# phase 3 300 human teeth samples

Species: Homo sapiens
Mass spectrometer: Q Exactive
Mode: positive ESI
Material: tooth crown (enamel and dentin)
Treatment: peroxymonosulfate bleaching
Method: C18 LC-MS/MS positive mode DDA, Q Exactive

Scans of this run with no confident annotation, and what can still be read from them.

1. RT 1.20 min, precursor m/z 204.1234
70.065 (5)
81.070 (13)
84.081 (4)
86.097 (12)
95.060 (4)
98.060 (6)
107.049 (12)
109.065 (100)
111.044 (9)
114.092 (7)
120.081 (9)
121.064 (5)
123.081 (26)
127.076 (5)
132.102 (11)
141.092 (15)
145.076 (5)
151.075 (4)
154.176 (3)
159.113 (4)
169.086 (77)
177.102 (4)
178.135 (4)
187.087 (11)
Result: Losses from the precursor: H2O + NH3 to 169.086. Formula candidates: C9H18NO4+, score 0.75. If C9H18NO4+: peaks explained: 169.086 C9H13O3+, 141.092 C8H13O2+, 132.102 C6H14NO2+, 127.076 C7H11O2+, 123.081 C8H11O+, 121.064 C8H9O+, 120.081 C8H10N+, 114.092 C6H12NO+, 111.044 C6H7O2+, 109.065 C7H9O+, 107.049 C7H7O+, 98.060 C5H8NO+, 86.097 C5H12N+, 81.070 C6H9+, 70.065 C4H8N+. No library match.

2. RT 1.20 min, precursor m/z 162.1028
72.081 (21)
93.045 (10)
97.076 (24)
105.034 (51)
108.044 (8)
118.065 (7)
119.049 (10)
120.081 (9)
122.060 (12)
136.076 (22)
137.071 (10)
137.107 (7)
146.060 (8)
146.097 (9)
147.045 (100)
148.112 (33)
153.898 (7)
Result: Ion formula C9H12N3+; adduct and structure open. A better scan would help confirm this. Much of the strong signal is not assigned to this ion.

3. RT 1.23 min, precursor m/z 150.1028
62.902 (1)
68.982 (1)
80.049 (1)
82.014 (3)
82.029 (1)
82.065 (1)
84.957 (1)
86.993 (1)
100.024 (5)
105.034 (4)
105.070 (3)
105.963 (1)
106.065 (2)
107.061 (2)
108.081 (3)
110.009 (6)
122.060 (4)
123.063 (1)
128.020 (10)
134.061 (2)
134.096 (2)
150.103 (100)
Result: Ion C8H12N3+, likely [M+H]+ of C8H11N3; structure open.

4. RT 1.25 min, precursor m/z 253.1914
70.066 (13) C4H8N+
72.081 (4) C4H10N+
82.066 (2)
84.081 (2) C5H10N+
98.060 (4) C5H8NO+
110.060 (3) C6H8NO+
112.076 (4) C6H10NO+
114.055 (2) C5H8NO2+
115.087 (3) C5H11N2O+
123.117 (54) C9H15+
129.103 (2) C6H13N2O+
140.071 (3) C7H10NO2+
143.118 (2)
153.103 (2) C8H13N2O+
162.092 (2)
165.066 (3)
165.103 (2)
180.102 (47) C10H14NO2+ loss of C4H11N
181.107 (3)
207.113 (2)
208.108 (4)
210.113 (2)
235.108 (2)
235.146 (2)
236.142 (7)
236.164 (3)
253.191 (100) precursor
Result: Ion C14H25N2O2+, likely [M+H]+ of C14H24N2O2; structure open.
Structure candidates for C14H24N2O2 [M+H]+, most likely first: 1-(2,2,6,6-tetramethylpiperidin-4-yl)piperidine-2,6-dione, CC1(C)CC(N2C(=O)CCCC2=O)CC(C)(C)N1 (0.13); CC1CC(=O)N(C2CC(C)(C)NC(C)(C)C2)C1=O (0.12); other (0.75)

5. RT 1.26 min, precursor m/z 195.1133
69.045 (12) C3H5N2+
70.066 (77) C4H8N+
72.081 (11) C4H10N+
84.081 (25) C5H10N+
94.065 (19) C6H8N+
98.060 (21) C5H8NO+ loss of C5H7NO
108.045 (100) C6H6NO+ loss of C4H9NO
109.048 (13)
121.065 (14) C8H9O+ loss of C2H6N2O
123.080 (12) C8H11O+ loss of C2H4N2O
124.076 (29) C7H10NO+ loss of C3H5NO
127.087 (21) C6H11N2O+ loss of C4H4O
137.072 (27) C7H9N2O+ loss of C3H6O
137.096 (12) C9H13O+ loss of CH2N2O
138.092 (67) C8H12NO+ loss of C2H3NO
139.076 (15) C8H11O2+ loss of C2H4N2
141.102 (15) C7H13N2O+ loss of C3H2O
151.076 (13) C9H11O2+ loss of CH4N2
151.086 (54) C8H11N2O+ loss of C2H4O
152.071 (50) C8H10NO2+ loss of C2H5N
152.107 (25) C9H14NO+ loss of HNCO
153.102 (23) C8H13N2O+ loss of C2H2O
155.118 (26)
165.066 (18) C8H9N2O2+ loss of C2H6
166.086 (32) C9H12NO2+ loss of CH3N
179.082 (56) C9H11N2O2+ loss of CH4
179.118 (54)
180.102 (54)
Result: Ion C10H15N2O2+, likely [M+H]+ of C10H14N2O2; structure open. A better scan would help confirm this.
Structure candidates for C10H14N2O2 [M+H]+, most likely first: Laccarin, CC(O)=C1C(O)=NC2C1=NCCC2C (0.07); O=C1C2CCCN2C(=O)C2CCCN12 (0.07); other (0.86)

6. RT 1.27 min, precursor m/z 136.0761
67.055 (11) C5H7+ loss of C3H3NO
69.034 (9) C4H5O+ loss of C4H5N
71.005 (8)
79.055 (11) C6H7+ loss of C2H3NO
80.050 (10) C5H6N+ loss of C3H4O
81.045 (9)
81.070 (9) C6H9+ loss of C2HNO
82.065 (9) C5H8N+ loss of C3H2O
83.061 (19)
84.081 (10)
92.049 (7) C6H6N+ loss of C2H4O
93.070 (11) C7H9+ loss of HNCO
94.065 (14) C6H8N+ loss of C2H2O
95.061 (58)
95.086 (11)
96.045 (13) C5H6NO+ loss of C3H4
96.068 (17)
96.081 (100)
97.076 (23)
109.077 (10)
110.060 (72) C6H8NO+ loss of C2H2
110.097 (19)
112.076 (8)
120.044 (47) C7H6NO+ loss of CH4
Result: Tentative composition C8H10NO+. Possibly formed in the source.

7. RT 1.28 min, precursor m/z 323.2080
70.066 (86) C4H8N+
72.081 (5) C4H10N+
127.087 (40) C6H11N2O+
155.082 (5) C7H11N2O2+
163.050 (6) C8H7N2O2+
169.134 (100) C9H17N2O+
170.137 (6)
173.093 (5) C7H13N2O3+
197.129 (27) C10H17N2O2+
226.154 (3)
236.140 (3)
254.151 (21) C12H20N3O3+ loss of C4H7N
Result: Ion C16H27N4O3+, likely [M+H]+ of C16H26N4O3; structure open.

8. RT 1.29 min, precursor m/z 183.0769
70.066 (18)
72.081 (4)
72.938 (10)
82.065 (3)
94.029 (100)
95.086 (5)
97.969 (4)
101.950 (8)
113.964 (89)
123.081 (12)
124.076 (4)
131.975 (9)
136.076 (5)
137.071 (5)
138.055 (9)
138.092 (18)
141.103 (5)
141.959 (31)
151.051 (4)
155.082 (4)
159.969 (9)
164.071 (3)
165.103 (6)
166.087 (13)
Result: Ion C8H11N2O3+, likely [M+H]+ of C8H10N2O3; structure open. Much of the strong signal is not assigned to this ion.

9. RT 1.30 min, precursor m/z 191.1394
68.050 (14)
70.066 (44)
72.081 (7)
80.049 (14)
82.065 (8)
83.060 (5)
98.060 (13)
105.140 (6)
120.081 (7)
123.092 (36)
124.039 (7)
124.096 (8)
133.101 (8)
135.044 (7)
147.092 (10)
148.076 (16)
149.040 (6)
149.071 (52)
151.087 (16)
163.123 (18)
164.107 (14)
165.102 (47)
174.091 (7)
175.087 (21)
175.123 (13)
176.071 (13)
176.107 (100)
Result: Tentative composition C8H19N2O3+. A better scan would help confirm this. Much of the strong signal is not assigned to this ion.

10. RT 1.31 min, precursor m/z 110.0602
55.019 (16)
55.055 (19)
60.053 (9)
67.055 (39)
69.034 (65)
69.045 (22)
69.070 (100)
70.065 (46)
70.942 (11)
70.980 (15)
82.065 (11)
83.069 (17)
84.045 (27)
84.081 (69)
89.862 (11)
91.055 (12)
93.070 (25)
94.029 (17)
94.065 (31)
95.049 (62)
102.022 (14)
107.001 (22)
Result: Ion formula C6H8NO+; adduct and structure open.

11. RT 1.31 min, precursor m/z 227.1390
68.050 (2) C4H6N+
70.065 (9) C4H8N+
81.034 (3) C5H5O+
86.060 (42) C4H8NO+
86.097 (16) C5H12N+
109.065 (2) C7H9O+
109.076 (2) C6H9N2+
110.060 (2) C6H8NO+
112.076 (2) C6H10NO+
113.071 (3) C5H9N2O+
114.092 (5) C6H12NO+
123.081 (5) C8H11O+
124.076 (2)
136.112 (2) C9H14N+ loss of C2H5NO3
138.055 (2) C7H8NO2+ loss of C4H11NO
140.071 (5) C7H10NO2+ loss of C4H9NO
149.060 (3) C9H9O2+ loss of C2H10N2O
153.139 (2) C9H17N2+ loss of C2H2O3
169.086 (3) C9H13O3+ loss of C2H6N2
181.134 (4) C10H17N2O+ loss of CH2O2
182.082 (3) C9H12NO3+ loss of C2H7N
182.118 (5) C10H16NO2+ loss of CH3NO
199.108 (2) C9H15N2O3+ loss of C2H4
199.145 (7) C10H19N2O2+ loss of CO
209.092 (2)
209.129 (2) C11H17N2O2+ loss of H2O
210.113 (3) C11H16NO3+ loss of NH3
227.139 (100) precursor
Result: [M+H]+ of C11H18N2O3; a weak lead is cyclo(L-Leu-L-4-Hyp), CC(C)CC1NC(=O)C2CC(O)CN2C1=O or something close to it.
Structure candidates for C11H18N2O3 [M+H]+, most likely first: cyclo(L-Leu-L-4-Hyp), CC(C)CC1NC(=O)C2CC(O)CN2C1=O (0.20); CC(C)CC1NC(=O)C2C(O)CCN2C1=O (0.09); CCC(C)C1NC(=O)C2CC(O)CN2C1=O (0.04); other (0.67)

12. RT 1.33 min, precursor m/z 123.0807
55.018 (3) C3H3O+ loss of C5H8
67.055 (4) C5H7+ loss of C3H4O
79.055 (5) C6H7+ loss of C2H4O
81.070 (2) C6H9+ loss of C2H2O
88.111 (1)
95.086 (5) C7H11+ loss of CO
96.045 (2)
104.050 (5)
105.034 (4)
105.070 (3) C8H9+ loss of H2O
123.081 (100) precursor
Result: Ion C8H11O+, likely [M+H]+ of C8H10O; structure open.
Structure candidates for C8H10O [M+H]+, most likely first: 2,6-Xylenol, Cc1cccc(C)c1O (0.09); 2,4-dimethylphenol, Cc1ccc(O)c(C)c1 (0.03); 2-Phenylethanol, OCCc1ccccc1 (0.03); other (0.85)

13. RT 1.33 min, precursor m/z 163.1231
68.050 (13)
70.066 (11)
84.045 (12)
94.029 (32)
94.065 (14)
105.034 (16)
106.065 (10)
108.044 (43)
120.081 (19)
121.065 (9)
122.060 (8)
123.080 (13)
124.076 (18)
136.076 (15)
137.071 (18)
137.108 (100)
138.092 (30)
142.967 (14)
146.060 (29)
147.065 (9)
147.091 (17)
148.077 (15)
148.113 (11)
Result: Ion formula C10H15N2+; adduct and structure open. A better scan would help confirm this. Much of the strong signal is not assigned to this ion.

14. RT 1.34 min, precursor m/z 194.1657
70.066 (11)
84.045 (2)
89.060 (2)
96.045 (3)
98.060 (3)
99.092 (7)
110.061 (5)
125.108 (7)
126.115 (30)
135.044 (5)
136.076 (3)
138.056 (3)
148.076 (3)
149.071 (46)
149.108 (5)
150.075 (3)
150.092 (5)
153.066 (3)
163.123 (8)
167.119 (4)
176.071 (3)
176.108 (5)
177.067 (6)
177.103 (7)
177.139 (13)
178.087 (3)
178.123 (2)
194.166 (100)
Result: Losses from the precursor: NH3 to 177.139, CH5N to 163.123. Low-mass fragments fit 163.123 C10H15N2+, 149.108 C9H13N2+, 125.108 C7H13N2+, 99.092 C5H11N2+, 70.066 C4H8N+. No confident formula. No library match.

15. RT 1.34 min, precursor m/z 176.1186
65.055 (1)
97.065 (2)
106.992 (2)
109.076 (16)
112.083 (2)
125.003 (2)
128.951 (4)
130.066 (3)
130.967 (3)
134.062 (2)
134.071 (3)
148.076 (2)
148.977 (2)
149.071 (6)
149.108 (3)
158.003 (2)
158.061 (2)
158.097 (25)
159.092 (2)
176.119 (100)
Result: Ion formula C10H14N3+; adduct and structure open. A better scan would help confirm this.

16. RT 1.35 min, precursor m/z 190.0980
107.049 (4)
120.081 (100) C8H10N+ loss of C2H2N2O
121.084 (6)
145.076 (3)
162.103 (10) C9H12N3+ loss of CO
163.087 (3)
190.098 (79) precursor
Result: Ion formula C10H12N3O+; adduct and structure open. A better scan would help confirm this.

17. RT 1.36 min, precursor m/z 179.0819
60.062 (1)
68.050 (1) C4H6N+
73.029 (1) C3H5O2+
79.897 (1)
94.029 (3) C5H4NO+ loss of C4H7NO
94.065 (2) C6H8N+ loss of C3H3NO2
105.034 (8) C7H5O+ loss of C2H6N2O
105.070 (18) C8H9+ loss of CH2N2O2
120.081 (2) C8H10N+ loss of CHNO2
122.097 (25)
125.071 (1) C6H9N2O+ loss of C3H2O
133.076 (1) C8H9N2+ loss of CH2O2
134.060 (3) C8H8NO+ loss of CH3NO
134.097 (1)
135.092 (1) C8H11N2+ loss of CO2
137.071 (2) C7H9N2O+ loss of C2H2O
151.087 (5) C8H11N2O+ loss of CO
151.124 (2)
152.071 (2) C8H10NO2+ loss of HCN
160.076 (5)
161.071 (4) C9H9N2O+ loss of H2O
161.108 (3)
162.055 (1) C9H8NO2+ loss of NH3
162.091 (2)
179.082 (100) precursor
Result: Tentative composition C9H11N2O2+.

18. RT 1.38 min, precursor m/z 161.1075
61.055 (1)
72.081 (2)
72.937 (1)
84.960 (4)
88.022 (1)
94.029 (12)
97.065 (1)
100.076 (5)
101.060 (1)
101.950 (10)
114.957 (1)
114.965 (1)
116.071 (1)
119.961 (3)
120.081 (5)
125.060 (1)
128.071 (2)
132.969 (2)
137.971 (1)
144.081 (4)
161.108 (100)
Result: Tentative composition C10H13N2+.

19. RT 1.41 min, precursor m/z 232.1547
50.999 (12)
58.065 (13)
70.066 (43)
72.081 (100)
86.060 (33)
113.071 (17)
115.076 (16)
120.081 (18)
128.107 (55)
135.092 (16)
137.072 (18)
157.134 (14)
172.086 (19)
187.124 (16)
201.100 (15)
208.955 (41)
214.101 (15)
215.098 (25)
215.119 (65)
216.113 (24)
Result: Low-mass fragments fit 157.134 C8H17N2O+, 135.092 C8H11N2+, 128.107 C7H14NO+, 115.076 C6H11O2+, 86.060 C4H8NO+, 72.081 C4H10N+, 70.066 C4H8N+, 58.065 C3H8N+. No confident formula. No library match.
